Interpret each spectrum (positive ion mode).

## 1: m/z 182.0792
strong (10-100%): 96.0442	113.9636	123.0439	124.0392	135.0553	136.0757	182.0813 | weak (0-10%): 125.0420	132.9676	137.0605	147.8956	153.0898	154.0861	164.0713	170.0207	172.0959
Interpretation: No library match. Formula: undetermined. Low-mass fragments fit 154.0861 C8H12NO2+, 136.0757 C8H10NO+, 124.0392 C6H6NO2+, 123.0439 C7H7O2+, 96.0442 C5H6NO+. Commonly read as 136.0757 (tyrosine immonium), though other structures fit. Observed at 1.0 min.

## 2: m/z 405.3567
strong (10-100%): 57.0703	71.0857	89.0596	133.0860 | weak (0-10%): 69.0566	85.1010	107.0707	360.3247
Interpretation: Tentatively 2-[2-[2-(2-pentadecoxyethoxy)ethoxy]ethoxy]ethanol, CCCCCCCCCCCCCCCOCCOCCOCCOCCO or a related isomer (C23H48O5, [M+H]+). Observed at 8.3 min.
Structure candidates for C23H48O5 [M+H]+, most likely first: 2-[2-[2-(2-pentadecoxyethoxy)ethoxy]ethoxy]ethanol, CCCCCCCCCCCCCCCOCCOCCOCCOCCO 0.68 | other 0.32
Peak assignments: 57.0703: C4H9+ | 71.0857: C5H11+ | 85.1010: C6H13+ | 107.0707: C4H11O3+

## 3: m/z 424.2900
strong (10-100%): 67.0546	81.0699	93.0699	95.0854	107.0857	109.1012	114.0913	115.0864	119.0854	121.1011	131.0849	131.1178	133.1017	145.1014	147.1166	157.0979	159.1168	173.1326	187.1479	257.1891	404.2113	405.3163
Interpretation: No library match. Formula: undetermined. Low-mass fragments fit 173.1326 C13H17+, 159.1168 C12H15+, 147.1166 C11H15+, 145.1014 C11H13+, 133.1017 C10H13+, 131.1178 C6H15N2O+, 131.0849 C10H11+, 121.1011 C9H13+, 119.0854 C9H11+, 115.0864 C5H11N2O+, 114.0913 C6H12NO+, 109.1012 C8H13+, 107.0857 C8H11+, 95.0854 C7H11+, 93.0699 C7H9+, 81.0699 C6H9+, 67.0546 C5H7+. Observed at 4.9 min.

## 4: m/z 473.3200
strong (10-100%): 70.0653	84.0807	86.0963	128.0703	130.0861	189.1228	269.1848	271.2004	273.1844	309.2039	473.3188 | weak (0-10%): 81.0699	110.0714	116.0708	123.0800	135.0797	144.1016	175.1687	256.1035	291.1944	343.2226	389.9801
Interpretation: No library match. Formula: undetermined. Low-mass fragments fit 144.1016 C7H14NO2+, 130.0861 C6H12NO2+, 128.0703 C6H10NO2+, 116.0708 C5H10NO2+, 110.0714 C5H8N3+, 86.0963 C5H12N+, 84.0807 C5H10N+, 81.0699 C6H9+, 70.0653 C4H8N+. Commonly read as 86.0963 (leucine or isoleucine immonium), 84.0807 (lysine or pipecolate immonium), 70.0653 (proline immonium), though other structures fit. Observed at 3.4 min.

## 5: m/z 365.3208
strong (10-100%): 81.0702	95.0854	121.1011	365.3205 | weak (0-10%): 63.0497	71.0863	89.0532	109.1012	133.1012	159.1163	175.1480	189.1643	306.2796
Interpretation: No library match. Formula candidates: C27H41+ (72% of fragment height). Low-mass fragments fit 159.1163 C12H15+, 133.1012 C10H13+, 121.1011 C9H13+, 109.1012 C8H13+, 95.0854 C7H11+, 81.0702 C6H9+. Observed at 7.6 min.

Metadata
Organism: Mus musculus
Mass spectrometer: Q Exactive
Study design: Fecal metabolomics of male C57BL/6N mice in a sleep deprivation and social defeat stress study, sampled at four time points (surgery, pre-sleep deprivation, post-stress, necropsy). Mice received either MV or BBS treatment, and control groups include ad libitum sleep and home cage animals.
Latitude and longitude as deposited: 42.06 N, 87.67 W
Treatment: MV
Strain: C57BL/6N
Extract: methanol-water (1:1)
Material: stool
Time: pre sleep deprivation
Method: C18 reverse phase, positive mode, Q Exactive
Sleep: ad libitum
Project: ONR Primary - Stool
Keywords: sleep, GNPS, ONR, Stool, Metabolomics
Accession: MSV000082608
